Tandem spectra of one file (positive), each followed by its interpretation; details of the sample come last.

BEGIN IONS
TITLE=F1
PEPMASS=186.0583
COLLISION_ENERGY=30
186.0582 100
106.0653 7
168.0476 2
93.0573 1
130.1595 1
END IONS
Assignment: Tentative composition C8H12NO2S+. This spectrum alone may not be enough to confirm it. Confidence 0.84. RT = 31 s.
Peak assignments: 186.0582 precursor | 168.0476 C8H10NOS+ | 106.0653 C7H8N+ | 93.0573 C6H7N+•

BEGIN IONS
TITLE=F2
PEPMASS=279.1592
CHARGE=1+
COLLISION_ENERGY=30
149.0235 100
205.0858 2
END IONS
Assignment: Tentatively Dibutyl phthalate, CCCCOC(=O)c1ccccc1C(=O)OCCCC or a related isomer (C16H22O4, [M+H]+). Confidence 0.61. RT = 32 s.
Candidates for C16H22O4 [M+H]+, with the chance of each: 0.48 Dibutyl phthalate, CCCCOC(=O)c1ccccc1C(=O)OCCCC | 0.07 Diisobutyl phthalate, CC(C)COC(=O)c1ccccc1C(=O)OCC(C)C | 0.06 Octyl hydrogen phthalate, CCCCCCCCOC(=O)c1ccccc1C(=O)O | 0.39 something else
Peak assignments: 149.0235 C8H5O3+

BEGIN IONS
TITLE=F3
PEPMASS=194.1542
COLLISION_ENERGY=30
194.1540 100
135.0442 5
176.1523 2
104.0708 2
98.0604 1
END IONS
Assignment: Tentative composition C12H20NO+. This ion alone may not settle the call. RT = 33 s

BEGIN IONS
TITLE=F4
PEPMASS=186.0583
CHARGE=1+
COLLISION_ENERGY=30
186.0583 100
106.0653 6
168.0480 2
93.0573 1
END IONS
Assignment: Tentative composition C8H12NO2S+. This spectrum alone may not be enough to confirm it. Confidence 0.78. RT = 34 s.
Peak assignments: 186.0583 precursor | 168.0480 C8H10NOS+ | 106.0653 C7H8N+ | 93.0573 C6H7N+•

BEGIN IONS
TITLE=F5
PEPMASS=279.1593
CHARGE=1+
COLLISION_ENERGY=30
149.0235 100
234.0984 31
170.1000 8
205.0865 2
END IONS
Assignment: Tentatively Dibutyl phthalate, CCCCOC(=O)c1ccccc1C(=O)OCCCC or a related isomer (C16H22O4, [M+H]+). Class: Benzene and substituted derivatives. Confidence 0.66. RT = 34 s.
Candidates for C16H22O4 [M+H]+, with the chance of each: 0.49 Dibutyl phthalate, CCCCOC(=O)c1ccccc1C(=O)OCCCC | 0.05 Diisobutyl phthalate, CC(C)COC(=O)c1ccccc1C(=O)OCC(C)C | 0.04 Octyl hydrogen phthalate, CCCCCCCCOC(=O)c1ccccc1C(=O)O | 0.42 something else
Peak assignments: 149.0235 C8H5O3+

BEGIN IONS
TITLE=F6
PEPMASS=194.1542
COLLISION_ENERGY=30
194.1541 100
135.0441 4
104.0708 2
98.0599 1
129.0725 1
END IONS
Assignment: Tentative composition C12H20NO+. This ion alone may not settle the call. RT = 36 s

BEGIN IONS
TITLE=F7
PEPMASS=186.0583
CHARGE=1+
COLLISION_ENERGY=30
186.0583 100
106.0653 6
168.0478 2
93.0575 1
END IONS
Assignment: Tentative composition C8H12NO2S+. This spectrum alone may not be enough to confirm it. Confidence 0.80. RT = 36 s.
Peak assignments: 186.0583 precursor | 168.0478 C8H10NOS+ | 106.0653 C7H8N+ | 93.0575 C6H7N+•

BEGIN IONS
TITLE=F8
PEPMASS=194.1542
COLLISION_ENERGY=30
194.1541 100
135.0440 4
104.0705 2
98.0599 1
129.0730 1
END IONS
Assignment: Ion formula C12H20NO+; adduct and structure open. This ion alone may not settle the call. RT = 38 s

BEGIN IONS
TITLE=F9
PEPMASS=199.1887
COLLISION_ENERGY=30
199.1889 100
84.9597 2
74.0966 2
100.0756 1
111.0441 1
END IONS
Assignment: Tentative composition C12H24NO+. What was isolated is the M+1 isotope of that ion. Confidence 0.76. RT = 38 s

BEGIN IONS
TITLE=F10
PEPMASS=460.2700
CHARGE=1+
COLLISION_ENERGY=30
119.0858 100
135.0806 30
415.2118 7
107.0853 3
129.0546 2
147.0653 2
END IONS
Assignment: Tentative composition C26H38NO6+. This scan alone may not settle the call. Confidence 0.80. RT = 38 s.
Peak assignments: 415.2118 C24H31O6+ | 135.0806 C9H11O+ | 119.0858 C9H11+

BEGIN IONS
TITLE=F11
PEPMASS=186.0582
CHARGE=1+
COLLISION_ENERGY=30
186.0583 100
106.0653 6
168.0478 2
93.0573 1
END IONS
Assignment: Tentative composition C8H12NO2S+. This spectrum alone may not be enough to confirm it. Confidence 0.71. RT = 39 s.
Peak assignments: 186.0583 precursor | 168.0478 C8H10NOS+ | 106.0653 C7H8N+ | 93.0573 C6H7N+•

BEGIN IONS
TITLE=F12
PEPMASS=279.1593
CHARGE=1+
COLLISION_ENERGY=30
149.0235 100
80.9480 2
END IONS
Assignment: Tentatively Dibutyl phthalate, CCCCOC(=O)c1ccccc1C(=O)OCCCC or a related isomer (C16H22O4, [M+H]+). Class: Benzene and substituted derivatives. Confidence 0.56. RT = 40 s.
Candidates for C16H22O4 [M+H]+, with the chance of each: 0.47 Dibutyl phthalate, CCCCOC(=O)c1ccccc1C(=O)OCCCC | 0.06 Diisobutyl phthalate, CC(C)COC(=O)c1ccccc1C(=O)OCC(C)C | 0.06 Octyl hydrogen phthalate, CCCCCCCCOC(=O)c1ccccc1C(=O)O | 0.41 something else
Peak assignments: 149.0235 C8H5O3+

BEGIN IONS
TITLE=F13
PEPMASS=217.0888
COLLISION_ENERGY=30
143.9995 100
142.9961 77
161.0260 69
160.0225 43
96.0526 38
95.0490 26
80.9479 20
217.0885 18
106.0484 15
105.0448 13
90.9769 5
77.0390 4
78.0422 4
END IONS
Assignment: Precursor loses C4H8 to 161.0260. By mass alone: 95.0490 C6H7O+. No confident formula. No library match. RT = 41 s

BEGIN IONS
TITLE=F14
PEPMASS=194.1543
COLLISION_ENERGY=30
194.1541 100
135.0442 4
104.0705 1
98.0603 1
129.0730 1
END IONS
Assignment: Tentative composition C12H20NO+. This ion alone may not settle the call. RT = 41 s

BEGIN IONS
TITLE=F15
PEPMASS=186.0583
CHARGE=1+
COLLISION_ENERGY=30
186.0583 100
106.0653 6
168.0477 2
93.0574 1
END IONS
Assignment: Tentative composition C8H12NO2S+. This spectrum alone may not be enough to confirm it. Confidence 0.79. RT = 42 s.
Peak assignments: 186.0583 precursor | 168.0477 C8H10NOS+ | 106.0653 C7H8N+ | 93.0574 C6H7N+•

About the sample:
Source: Arabidopsis thaliana
Acquired on: Thermo Q Exactive HF hybrid Orbitrap
Run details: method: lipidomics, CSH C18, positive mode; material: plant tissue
Title: Arabidopsis Nit1 knockout metabolomics
